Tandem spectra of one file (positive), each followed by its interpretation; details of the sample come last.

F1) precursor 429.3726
strong (>30%): 165.090 [C10H13O2+]
medium (5-30%): 137.094 149.095 [C10H13O+] 151.073 163.111 [C11H15O+] 166.092 167.068 177.090 [C11H13O2+] 191.104 [C12H15O2+] 203.106 [C13H15O2+] 205.121 [C13H17O2+] 219.138 [C14H19O2+] 233.153 [C15H21O2+] 429.371 [C29H49O2+ precursor]
Call: Tentative composition C29H49O2+. Estimated probability 0.58. Retention 10.7 min.
Chance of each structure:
Cc1c(C)c2c(c(C)c1O)C=CC(C)(CCCC(C)CCCC(C)CCCC(C)C)O2 as [M+H]+, p=30%
Tocopherylquinone, CC1=C(C)C(=O)C(CCC(C)(O)CCCC(C)CCCC(C)CCCC(C)C)=C(C)C1=O as [M+H-H2O]+, p=7%
not listed, p=63%

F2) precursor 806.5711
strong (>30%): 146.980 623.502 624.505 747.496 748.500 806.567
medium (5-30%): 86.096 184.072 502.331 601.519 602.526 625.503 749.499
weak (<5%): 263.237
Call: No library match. No formula scored well. Losses from the precursor: C3H9N to 747.496. Fragments with one fitting formula: 86.096 C5H12N+. Retention 9.2 min.

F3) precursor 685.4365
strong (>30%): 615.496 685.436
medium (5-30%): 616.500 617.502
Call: Likely siloxane background ion. A better scan would help confirm this. Estimated probability 0.92. Retention 12.1 min.

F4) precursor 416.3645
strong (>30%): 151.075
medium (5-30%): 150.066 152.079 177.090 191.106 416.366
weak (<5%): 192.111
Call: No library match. Candidate ion formulas, none certain: C24H51NO2P+ (score 0.11, explains 72%). Retention 10.8 min.

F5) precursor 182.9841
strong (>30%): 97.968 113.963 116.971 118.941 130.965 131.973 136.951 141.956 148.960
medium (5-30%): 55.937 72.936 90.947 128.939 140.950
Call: Likely inorganic or metal-containing ion. Estimated probability 0.80. Retention 13.4 min.

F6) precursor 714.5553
strong (>30%): 262.252 [C18H32N+]
medium (5-30%): 250.253 263.256 272.260 280.262 [C18H34NO+] 504.481 516.478 517.484 518.492 [C34H64NO2+] 534.490 535.493 696.544
weak (<5%): 233.226 697.549
Call: Tentatively the lipid HexCer 34:2;O3 (C40H75NO9, [M+H]+). Estimated probability 0.53. Retention 9.9 min.

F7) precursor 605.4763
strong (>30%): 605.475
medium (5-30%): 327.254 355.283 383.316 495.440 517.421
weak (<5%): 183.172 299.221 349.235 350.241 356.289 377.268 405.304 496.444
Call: Tentative composition C35H66NaO6+. Retention 12.5 min.

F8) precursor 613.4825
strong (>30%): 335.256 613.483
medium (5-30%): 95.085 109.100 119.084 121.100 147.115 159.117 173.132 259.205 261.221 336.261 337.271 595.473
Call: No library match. No formula scored well. Fragments with one fitting formula: 173.132 C13H17+, 159.117 C12H15+, 147.115 C11H15+, 121.100 C9H13+, 119.084 C9H11+, 109.100 C8H13+, 95.085 C7H11+. Retention 9.6 min.

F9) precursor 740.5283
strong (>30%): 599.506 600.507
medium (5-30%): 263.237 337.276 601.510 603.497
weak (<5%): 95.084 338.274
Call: The ion is C41H75NO8P+. Retention 10.9 min.

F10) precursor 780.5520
strong (>30%): 184.072 780.553 [C42H80NNaO8P+ precursor]
medium (5-30%): 146.980 [C2H5NaO4P+] 575.503 597.485 [C39H65O4+] 598.490 721.479 722.480
weak (<5%): 576.507
Call: Tentative composition C42H80NNaO8P+. Likely class: Glycerophospholipids. Estimated probability 0.62. Retention 8.9 min.

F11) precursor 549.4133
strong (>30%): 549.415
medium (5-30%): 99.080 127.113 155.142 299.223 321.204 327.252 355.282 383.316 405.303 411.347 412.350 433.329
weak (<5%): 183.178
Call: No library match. No formula scored well. Fragments with one fitting formula: 99.080 C6H11O+. Retention 11.2 min.

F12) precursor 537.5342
strong (>30%): 282.278 [C18H36NO+]
medium (5-30%): 281.296 283.284 299.304 [C18H39N2O+]
weak (<5%): 300.309
Call: [M+H]+ of C34H68N2O2; a weak lead is N-[2-(hexadecanoylamino)ethyl]hexadecanamide, CCCCCCCCCCCCCCCC(=O)NCCNC(=O)CCCCCCCCCCCCCCC or something close to it. Likely class: Fatty Acyls. Estimated probability 0.68. Retention 11.9 min.
Chance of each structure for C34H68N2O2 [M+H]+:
N-[2-(hexadecanoylamino)ethyl]hexadecanamide, CCCCCCCCCCCCCCCC(=O)NCCNC(=O)CCCCCCCCCCCCCCC, p=68%
not listed, p=32%

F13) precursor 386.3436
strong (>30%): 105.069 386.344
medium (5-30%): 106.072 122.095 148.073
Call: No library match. Candidate ion formulas, none certain: C26H44NO+ (score 0.50, explains 59%); C23H48NOS+ (score 0.10, explains 59%). Fragments with one fitting formula: 122.095 C8H12N+, 105.069 C8H9+. Retention 9.5 min.

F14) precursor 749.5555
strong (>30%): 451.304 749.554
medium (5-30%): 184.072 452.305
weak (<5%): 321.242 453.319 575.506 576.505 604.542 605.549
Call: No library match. Candidate ion formulas, none certain: C41H79N2NaO6P+ (score 0.14, explains 100%). Retention 9.8 min.

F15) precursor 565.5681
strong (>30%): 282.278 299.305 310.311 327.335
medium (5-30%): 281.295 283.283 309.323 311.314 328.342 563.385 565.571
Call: Tentative composition C36H73N2O2+. The call may need more than this one scan. Retention 13.1 min.

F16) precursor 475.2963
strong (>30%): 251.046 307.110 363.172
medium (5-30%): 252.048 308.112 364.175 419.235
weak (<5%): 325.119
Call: The ion is C28H44O4P+. A better scan would help confirm this. Retention 8.2 min.

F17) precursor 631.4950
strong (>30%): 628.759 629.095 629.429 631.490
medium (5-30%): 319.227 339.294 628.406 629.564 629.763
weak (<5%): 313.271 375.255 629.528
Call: Tentative composition C37H68NaO6+. Some main peaks are unassigned, so the spectrum may be mixed. Retention 11.1 min.

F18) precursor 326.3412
strong (>30%): 256.263 [C16H34NO+ (loss of C5H10)] 326.341 [C21H44NO+ precursor]
medium (5-30%): 257.268
weak (<5%): 116.108
Call: Ion C21H44NO+, likely [M+H]+ of C21H43NO; structure open. Likely class: Fatty Acyls. Estimated probability 0.99. Retention 9.5 min.
Chance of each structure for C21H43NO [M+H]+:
amylamine-C16:0, CCCCCCCCCCCCCCCC(=O)NCCCCC, p=16%
N-(3-methylbutyl)hexadecanamide, CCCCCCCCCCCCCCCC(=O)NCCC(C)C, p=10%
CCCCCCCCCCCCCCCC(=O)NCC(C)CC (in silico), p=6%
not listed, p=68%

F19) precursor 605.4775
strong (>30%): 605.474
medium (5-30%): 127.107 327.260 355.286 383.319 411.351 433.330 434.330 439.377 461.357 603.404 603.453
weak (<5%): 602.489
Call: The ion is C35H66NaO6+. A better scan would help confirm this. Retention 12.3 min.

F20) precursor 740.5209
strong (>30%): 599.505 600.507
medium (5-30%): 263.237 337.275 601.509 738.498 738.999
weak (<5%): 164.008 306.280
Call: The ion is C41H75NO8P+. Retention 11.5 min.

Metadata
Source given for the study: food metagenome
MS platform: maXis
Material: food
Method: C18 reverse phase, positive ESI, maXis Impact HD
Extract: ethanol-water
Study: GFOP - Food - Plate1-26;28
Accession: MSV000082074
